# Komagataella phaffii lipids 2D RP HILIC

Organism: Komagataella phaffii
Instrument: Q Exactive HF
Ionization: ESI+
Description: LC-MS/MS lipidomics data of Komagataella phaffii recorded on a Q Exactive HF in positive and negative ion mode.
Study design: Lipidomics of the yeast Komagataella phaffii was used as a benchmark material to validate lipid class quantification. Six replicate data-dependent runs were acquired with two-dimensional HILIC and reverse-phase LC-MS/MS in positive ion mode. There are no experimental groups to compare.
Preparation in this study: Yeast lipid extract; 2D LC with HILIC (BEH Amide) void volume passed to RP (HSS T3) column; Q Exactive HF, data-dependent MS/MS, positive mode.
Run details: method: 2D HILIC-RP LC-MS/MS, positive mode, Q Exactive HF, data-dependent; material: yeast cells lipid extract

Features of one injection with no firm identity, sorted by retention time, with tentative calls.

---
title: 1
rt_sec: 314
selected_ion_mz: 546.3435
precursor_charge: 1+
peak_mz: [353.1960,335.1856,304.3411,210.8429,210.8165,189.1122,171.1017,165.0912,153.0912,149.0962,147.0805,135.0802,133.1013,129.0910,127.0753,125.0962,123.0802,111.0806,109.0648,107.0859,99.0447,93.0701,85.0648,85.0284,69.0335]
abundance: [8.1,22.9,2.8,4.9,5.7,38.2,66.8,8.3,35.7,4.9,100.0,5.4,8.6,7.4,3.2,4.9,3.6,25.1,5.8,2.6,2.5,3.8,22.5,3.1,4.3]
Ion formula probably C31H48NO7+.
Peaks: 69.0335 = C4H5O+ | 85.0648 = C5H9O+ | 109.0648 = C7H9O+ | 111.0806 = C7H11O+ | 125.0962 = C8H13O+ | 129.0910 = C7H13O2+ | 133.1013 = C10H13+ | 135.0802 = C9H11O+ | 147.0805 = C10H11O+ | 149.0962 = C10H13O+ | 153.0912 = C9H13O2+ | 165.0912 = C10H13O2+ | 171.1017 = C9H15O3+ | 189.1122 = C9H17O4+ | 335.1856 = C19H27O5+ | 353.1960 = C19H29O6+

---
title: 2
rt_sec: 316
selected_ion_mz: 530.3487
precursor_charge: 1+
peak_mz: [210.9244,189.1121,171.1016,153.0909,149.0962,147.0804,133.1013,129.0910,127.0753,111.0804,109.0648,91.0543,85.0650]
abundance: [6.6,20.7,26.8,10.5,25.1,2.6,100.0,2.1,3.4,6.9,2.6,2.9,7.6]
Likely formula C31H44O6 ([M+NH4]+, ion C31H48NO6+). Class: Benzene and substituted derivatives.
Peaks: 85.0650 = C5H9O+ | 111.0804 = C7H11O+ | 133.1013 = C10H13+ | 149.0962 = C10H13O+ | 153.0909 = C9H13O2+ | 171.1016 = C9H15O3+ | 189.1121 = C9H17O4+

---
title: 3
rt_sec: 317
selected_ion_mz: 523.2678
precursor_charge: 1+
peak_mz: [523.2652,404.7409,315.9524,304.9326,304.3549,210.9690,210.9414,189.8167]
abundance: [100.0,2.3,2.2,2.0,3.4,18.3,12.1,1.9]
Ion formula probably C29H40NaO7+. Another ion of the same compound would help confirm this.

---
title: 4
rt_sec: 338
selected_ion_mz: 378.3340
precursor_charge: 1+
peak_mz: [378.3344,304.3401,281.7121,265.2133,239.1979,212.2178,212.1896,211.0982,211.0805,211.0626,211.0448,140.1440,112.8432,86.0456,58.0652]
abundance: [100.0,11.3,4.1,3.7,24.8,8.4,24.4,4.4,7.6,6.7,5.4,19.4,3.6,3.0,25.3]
By mass alone: 140.1440 C9H18N+, 58.0652 C3H8N+.

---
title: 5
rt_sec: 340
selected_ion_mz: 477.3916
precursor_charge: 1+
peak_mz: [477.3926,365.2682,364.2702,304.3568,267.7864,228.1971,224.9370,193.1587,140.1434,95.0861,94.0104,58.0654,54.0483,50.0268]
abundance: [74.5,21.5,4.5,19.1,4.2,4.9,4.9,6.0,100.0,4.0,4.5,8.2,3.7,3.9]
By mass alone: 140.1434 C9H18N+, 58.0654 C3H8N+.

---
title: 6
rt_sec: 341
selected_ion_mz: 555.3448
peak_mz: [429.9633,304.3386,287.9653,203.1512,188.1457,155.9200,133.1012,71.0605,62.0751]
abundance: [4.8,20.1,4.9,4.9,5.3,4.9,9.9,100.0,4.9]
By mass alone: 133.1012 C10H13+, 71.0605 C3H7N2+.

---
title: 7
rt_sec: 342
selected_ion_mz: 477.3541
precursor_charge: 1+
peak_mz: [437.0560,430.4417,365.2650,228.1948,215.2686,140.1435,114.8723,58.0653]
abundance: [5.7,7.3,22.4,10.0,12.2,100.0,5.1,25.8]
By mass alone: 140.1435 C9H18N+, 58.0653 C3H8N+. Formula candidates: C24H49N2O7+ 0.15.

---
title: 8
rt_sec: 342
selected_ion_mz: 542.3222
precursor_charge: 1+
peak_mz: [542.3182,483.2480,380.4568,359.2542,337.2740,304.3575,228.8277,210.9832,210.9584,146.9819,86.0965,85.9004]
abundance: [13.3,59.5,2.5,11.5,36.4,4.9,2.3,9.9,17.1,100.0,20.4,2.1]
Likely formula C26H50NO7P ([M+Na]+, ion C26H50NNaO7P+).
Peaks: 86.0965 = C5H12N+ | 146.9819 = C2H5NaO4P+ | 337.2740 = C21H37O3+ | 359.2542 = C21H36NaO3+ | 483.2480 = C23H41NaO7P+ (loss of C3H9N) | 542.3182 = precursor

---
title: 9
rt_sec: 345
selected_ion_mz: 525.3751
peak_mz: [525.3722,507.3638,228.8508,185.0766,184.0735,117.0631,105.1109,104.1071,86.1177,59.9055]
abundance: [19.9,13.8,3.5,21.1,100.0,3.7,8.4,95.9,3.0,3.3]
The ion is C26H55NO7P+. Class: Glycerophospholipids. What was isolated is the M+1 isotope of that ion.

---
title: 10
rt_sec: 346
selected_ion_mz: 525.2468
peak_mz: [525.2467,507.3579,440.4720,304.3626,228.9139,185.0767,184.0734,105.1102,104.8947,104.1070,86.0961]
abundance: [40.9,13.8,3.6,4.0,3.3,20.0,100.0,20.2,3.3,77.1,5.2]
By mass alone: 104.1070 C5H14NO+, 86.0961 C5H12N+.

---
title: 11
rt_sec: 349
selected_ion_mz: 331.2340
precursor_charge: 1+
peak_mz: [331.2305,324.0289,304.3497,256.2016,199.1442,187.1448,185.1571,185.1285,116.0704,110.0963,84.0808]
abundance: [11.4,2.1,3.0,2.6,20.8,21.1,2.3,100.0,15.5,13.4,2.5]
Formula candidates: C15H31N4O4+ 0.81. If right, neutral C15H30N4O4, [M+H]+. If C15H31N4O4+: assigned ions: 199.1442 C10H19N2O2+, 187.1448 C9H19N2O2+, 185.1285 C9H17N2O2+, 116.0704 C5H10NO2+, 110.0963 C7H12N+.

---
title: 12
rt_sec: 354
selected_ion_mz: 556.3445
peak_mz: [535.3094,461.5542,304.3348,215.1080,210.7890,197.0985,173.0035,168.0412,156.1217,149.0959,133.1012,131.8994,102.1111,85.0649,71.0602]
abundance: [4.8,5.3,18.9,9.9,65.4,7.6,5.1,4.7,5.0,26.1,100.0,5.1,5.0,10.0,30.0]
By mass alone: 133.1012 C10H13+, 85.0649 C5H9O+, 71.0602 C3H7N2+.

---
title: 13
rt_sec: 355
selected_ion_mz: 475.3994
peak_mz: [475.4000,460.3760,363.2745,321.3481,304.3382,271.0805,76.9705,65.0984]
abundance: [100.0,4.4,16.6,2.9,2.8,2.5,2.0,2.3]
Formula candidates: C27H55O6+ 0.12.

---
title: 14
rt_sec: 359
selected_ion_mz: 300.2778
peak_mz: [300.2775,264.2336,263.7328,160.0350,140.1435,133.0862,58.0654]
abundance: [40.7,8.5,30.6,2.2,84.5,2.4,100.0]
By mass alone: 58.0654 C3H8N+.

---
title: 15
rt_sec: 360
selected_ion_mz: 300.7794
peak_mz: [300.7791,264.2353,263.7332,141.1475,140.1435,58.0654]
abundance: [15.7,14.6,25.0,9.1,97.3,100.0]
By mass alone: 58.0654 C3H8N+.
